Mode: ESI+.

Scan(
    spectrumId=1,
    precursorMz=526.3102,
    peak_list={95.081: 59, 104.107: (94, "C5H14NO+"), 106.053: 77, 109.098: 87, 115.079: 87, 124.998: (118, "C2H6O4P+"), 153.059: 58, 154.977: 77, 155.008: (122, "C3H8O5P+"), 163.017: 56, 163.079: 67, 165.051: 54, 173.022: 74, 181.089: 69, 184.072: 999, 193.087: 89, 205.036: 51, 205.083: (52, "C12H13O3+"), 208.104: 70, 242.284: (64, "C16H36N+"), 255.120: (59, "C13H19O5+"), 279.115: 63, 285.127: 56, 293.138: 72, 311.189: 70, 341.309: 148, 342.311: 84, 354.306: 77}
)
Tentatively the lipid PC 16:0;O (C24H48NO9P, [M+H]+). Observed at 440 s.

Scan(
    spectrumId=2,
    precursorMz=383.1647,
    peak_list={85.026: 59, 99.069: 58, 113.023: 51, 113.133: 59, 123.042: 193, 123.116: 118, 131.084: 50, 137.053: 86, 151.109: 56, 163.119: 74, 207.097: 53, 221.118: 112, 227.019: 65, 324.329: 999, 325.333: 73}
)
Fragments with one fitting formula: 123.116 C9H15+, 113.133 C8H17+, 113.023 C5H5O3+. Formula: undetermined. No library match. Observed at 477 s.

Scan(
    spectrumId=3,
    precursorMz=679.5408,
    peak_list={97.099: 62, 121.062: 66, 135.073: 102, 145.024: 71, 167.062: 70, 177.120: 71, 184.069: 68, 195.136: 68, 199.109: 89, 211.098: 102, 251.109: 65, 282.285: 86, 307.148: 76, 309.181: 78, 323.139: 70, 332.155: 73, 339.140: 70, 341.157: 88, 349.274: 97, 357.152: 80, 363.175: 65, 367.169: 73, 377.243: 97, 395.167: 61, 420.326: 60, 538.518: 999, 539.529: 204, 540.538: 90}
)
Precursor loses C2H8NO4P to 538.518. Fragments with one fitting formula: 97.099 C7H13+. Formula: undetermined. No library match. Observed at 535 s.

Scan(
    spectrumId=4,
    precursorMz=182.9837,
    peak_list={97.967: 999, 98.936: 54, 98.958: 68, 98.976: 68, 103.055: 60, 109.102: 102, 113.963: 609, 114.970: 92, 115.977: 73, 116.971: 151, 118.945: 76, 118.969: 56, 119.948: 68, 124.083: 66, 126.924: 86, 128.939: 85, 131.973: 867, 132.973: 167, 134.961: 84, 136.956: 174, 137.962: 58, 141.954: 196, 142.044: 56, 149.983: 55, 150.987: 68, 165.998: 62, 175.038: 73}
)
Reads as inorganic or metal-containing ion. Observed at 828 s.

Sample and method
Organism or sample type: Mus musculus
Instrument: maXis
Study design: Fecal cultures were incubated with microbially conjugated bile acids (amino acid conjugates of Gly, Ile, Leu, Phe, Tyr) at three concentrations. Blanks, extraction blanks, no-sample wells and unexposed fecal samples serve as controls.
Preparation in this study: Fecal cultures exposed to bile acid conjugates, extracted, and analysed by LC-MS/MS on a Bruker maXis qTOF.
Material: fecal culture
Treatment: Phe-conjugated bile acid
Dose: 50 uM
Method: LC-MS maXis
Data set: Fecul Cultures with Microbially Conjugated Bile Acids
